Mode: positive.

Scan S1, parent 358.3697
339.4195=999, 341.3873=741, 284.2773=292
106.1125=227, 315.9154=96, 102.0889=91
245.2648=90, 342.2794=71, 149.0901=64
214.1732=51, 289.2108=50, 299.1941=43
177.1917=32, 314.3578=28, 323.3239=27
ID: Tentative composition C22H48NO2+. Eluted at 17.9 min.

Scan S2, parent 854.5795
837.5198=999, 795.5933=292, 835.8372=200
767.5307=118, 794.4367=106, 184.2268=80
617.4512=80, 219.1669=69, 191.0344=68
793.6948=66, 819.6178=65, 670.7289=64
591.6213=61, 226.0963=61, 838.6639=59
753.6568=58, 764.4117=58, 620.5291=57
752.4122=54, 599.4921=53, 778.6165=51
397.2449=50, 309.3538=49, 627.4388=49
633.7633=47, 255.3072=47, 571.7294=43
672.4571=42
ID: Tentative composition C43H85NO13P+. A better scan would help confirm this. Some main peaks are unassigned, so the spectrum may be mixed. Eluted at 16.9 min.

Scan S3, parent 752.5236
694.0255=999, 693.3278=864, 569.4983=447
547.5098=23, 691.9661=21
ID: Ion formula C40H76NNaO8P+; adduct and structure open. A better scan would help confirm this. Some main peaks are unassigned, so the spectrum may be mixed. Eluted at 16.8 min.

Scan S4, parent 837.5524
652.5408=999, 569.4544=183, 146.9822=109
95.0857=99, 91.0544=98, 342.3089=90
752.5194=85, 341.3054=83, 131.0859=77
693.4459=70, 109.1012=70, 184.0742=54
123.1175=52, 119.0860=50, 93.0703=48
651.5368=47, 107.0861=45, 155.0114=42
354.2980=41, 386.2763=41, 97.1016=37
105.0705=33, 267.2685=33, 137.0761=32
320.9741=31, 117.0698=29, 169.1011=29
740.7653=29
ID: Tentative composition C46H79NO10P+. What was isolated is the M+1 isotope of that ion. Eluted at 16.9 min.

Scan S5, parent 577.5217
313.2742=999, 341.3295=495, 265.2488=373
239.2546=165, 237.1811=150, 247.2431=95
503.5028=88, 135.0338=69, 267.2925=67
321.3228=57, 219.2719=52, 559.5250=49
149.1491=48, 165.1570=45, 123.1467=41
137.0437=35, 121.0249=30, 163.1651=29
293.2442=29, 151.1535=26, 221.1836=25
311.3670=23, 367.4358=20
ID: Ion formula C37H69O4+; adduct and structure open. Some main peaks are unassigned, so the spectrum may be mixed. Eluted at 17.5 min.

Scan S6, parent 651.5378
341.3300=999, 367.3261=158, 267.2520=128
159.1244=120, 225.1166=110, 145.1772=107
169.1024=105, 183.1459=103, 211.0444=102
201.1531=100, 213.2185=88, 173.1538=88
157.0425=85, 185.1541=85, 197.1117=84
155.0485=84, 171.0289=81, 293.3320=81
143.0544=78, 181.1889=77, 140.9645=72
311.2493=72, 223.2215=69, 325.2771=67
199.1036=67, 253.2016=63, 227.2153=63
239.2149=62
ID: Ion formula C43H71O4+; adduct and structure open. A better scan would help confirm this. Some main peaks are unassigned, so the spectrum may be mixed. Eluted at 16.9 min.

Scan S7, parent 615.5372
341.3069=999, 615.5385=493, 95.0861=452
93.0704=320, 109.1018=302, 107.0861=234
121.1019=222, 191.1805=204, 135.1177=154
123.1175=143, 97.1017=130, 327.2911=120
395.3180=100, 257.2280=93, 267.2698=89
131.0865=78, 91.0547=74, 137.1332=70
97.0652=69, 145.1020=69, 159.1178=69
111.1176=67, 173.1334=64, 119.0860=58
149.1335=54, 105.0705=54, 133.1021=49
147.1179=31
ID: Tentative composition C40H71O4+. Likely class: Glycerolipids. Eluted at 17.7 min.
Peak assignments: 91.0547 C7H7+; 93.0704 C7H9+; 95.0861 C7H11+; 97.0652 C6H9O+; 97.1017 C7H13+; 105.0705 C8H9+; 107.0861 C8H11+; 109.1018 C8H13+; 111.1176 C8H15+; 119.0860 C9H11+; 121.1019 C9H13+; 123.1175 C9H15+; 131.0865 C10H11+; 133.1021 C10H13+; 135.1177 C10H15+; 137.1332 C10H17+; 145.1020 C11H13+; 149.1335 C11H17+; 159.1178 C12H15+; 173.1334 C13H17+; 191.1805 C14H23+; 257.2280 C19H29+; 267.2698 C18H35O+; 327.2911 C20H39O3+; 341.3069 C21H41O3+; 395.3180 C24H43O4+; 615.5385 precursor

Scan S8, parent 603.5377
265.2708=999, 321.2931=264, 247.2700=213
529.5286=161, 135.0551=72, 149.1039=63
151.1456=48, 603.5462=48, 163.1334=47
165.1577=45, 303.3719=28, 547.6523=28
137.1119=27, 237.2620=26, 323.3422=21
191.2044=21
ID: Tentative composition C39H71O4+. Some main peaks are unassigned, so the spectrum may be mixed. Eluted at 17.0 min.

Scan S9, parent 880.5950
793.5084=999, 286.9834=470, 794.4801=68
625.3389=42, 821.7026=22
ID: Tentative composition C45H87NO13P+. A better scan would help confirm this. Eluted at 17.0 min.

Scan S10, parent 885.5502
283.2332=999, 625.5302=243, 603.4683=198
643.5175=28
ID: Tentative composition C45H83NaO13P+. A better scan would help confirm this. Some main peaks are unassigned, so the spectrum may be mixed. Eluted at 17.1 min.

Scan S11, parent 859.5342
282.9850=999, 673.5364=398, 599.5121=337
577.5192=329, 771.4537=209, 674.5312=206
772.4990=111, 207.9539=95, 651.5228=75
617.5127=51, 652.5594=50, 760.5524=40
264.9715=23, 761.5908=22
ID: Probably PI 34:1, C43H81O13P, as [M+Na]+. A better scan would help confirm this. Eluted at 17.1 min.
Peak assignments: 282.9850 C5H9NaO10P+; 577.5192 C35H70NaO4+; 651.5228 C39H71O7+; 673.5364 C42H74O4P+

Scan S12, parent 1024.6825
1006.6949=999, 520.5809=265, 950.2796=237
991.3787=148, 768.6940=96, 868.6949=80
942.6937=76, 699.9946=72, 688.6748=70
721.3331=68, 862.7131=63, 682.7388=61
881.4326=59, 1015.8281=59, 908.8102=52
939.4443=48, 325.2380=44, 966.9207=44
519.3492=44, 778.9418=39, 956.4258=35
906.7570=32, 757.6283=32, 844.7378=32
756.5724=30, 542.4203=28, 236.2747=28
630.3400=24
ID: Tentative composition C52H98NO18+. A better scan would help confirm this. Some main peaks are unassigned, so the spectrum may be mixed. Eluted at 17.9 min.

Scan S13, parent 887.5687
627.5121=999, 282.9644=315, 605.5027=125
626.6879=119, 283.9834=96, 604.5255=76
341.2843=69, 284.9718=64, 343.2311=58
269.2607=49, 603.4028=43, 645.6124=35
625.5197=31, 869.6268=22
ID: Tentative composition C47H84O13P+. A better scan would help confirm this. Eluted at 17.2 min.

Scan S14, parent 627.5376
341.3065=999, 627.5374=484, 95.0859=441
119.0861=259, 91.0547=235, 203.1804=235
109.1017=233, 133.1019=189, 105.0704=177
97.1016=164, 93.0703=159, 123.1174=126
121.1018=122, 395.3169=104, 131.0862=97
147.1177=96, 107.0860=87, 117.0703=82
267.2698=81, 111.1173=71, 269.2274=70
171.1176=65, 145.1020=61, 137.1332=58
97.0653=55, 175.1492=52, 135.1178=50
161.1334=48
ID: Tentative composition C41H71O4+. Eluted at 17.4 min.
Peak assignments: 91.0547 C7H7+; 93.0703 C7H9+; 95.0859 C7H11+; 97.0653 C6H9O+; 97.1016 C7H13+; 105.0704 C8H9+; 107.0860 C8H11+; 109.1017 C8H13+; 111.1173 C8H15+; 117.0703 C9H9+; 119.0861 C9H11+; 121.1018 C9H13+; 123.1174 C9H15+; 131.0862 C10H11+; 133.1019 C10H13+; 135.1178 C10H15+; 137.1332 C10H17+; 145.1020 C11H13+; 147.1177 C11H15+; 161.1334 C12H17+; 171.1176 C13H15+; 175.1492 C13H19+; 203.1804 C15H23+; 267.2698 C18H35O+; 269.2274 C20H29+; 341.3065 C21H41O3+; 395.3169 C24H43O4+; 627.5374 precursor

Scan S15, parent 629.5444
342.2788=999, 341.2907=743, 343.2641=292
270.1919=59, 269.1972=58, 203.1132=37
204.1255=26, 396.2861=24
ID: Tentative composition C41H71O4+. Eluted at 17.3 min.

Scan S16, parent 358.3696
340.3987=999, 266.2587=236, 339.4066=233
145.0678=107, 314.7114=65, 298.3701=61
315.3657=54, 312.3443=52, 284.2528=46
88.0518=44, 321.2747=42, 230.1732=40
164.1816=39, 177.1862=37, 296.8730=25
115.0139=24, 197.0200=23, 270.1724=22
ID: Tentative composition C22H48NO2+. Eluted at 16.8 min.

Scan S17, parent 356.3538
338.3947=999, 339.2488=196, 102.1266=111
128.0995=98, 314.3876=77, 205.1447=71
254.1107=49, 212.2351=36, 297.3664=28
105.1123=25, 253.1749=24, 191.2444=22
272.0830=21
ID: Tentative composition C22H46NO2+. Some main peaks are unassigned, so the spectrum may be mixed. Eluted at 17.8 min.

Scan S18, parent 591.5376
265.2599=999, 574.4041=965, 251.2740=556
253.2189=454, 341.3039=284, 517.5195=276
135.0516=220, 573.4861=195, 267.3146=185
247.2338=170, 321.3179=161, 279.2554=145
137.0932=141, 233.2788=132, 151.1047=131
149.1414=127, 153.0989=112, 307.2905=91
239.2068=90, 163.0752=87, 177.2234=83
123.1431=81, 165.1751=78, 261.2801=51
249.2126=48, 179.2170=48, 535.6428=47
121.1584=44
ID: Tentative composition C38H71O4+. Some main peaks are unassigned, so the spectrum may be mixed. Eluted at 18.0 min.

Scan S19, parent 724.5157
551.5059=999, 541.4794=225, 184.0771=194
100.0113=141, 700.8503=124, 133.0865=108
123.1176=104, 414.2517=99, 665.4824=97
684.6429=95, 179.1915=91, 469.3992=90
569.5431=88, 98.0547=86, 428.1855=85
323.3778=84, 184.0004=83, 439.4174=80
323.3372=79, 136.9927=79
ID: Tentative composition C37H75NO10P+. Eluted at 17.5 min.
Peak assignments: 123.1176 C9H15+; 184.0771 C12H10NO+; 439.4174 C28H55O3+; 551.5059 C35H67O4+

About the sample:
Organism: Homo sapiens
Instrument: LTQ Orbitrap Velos
Treatment: viral protein NSP11 plasmid
Strain: HEK293T
Time: 48 h
Material: cells
Title: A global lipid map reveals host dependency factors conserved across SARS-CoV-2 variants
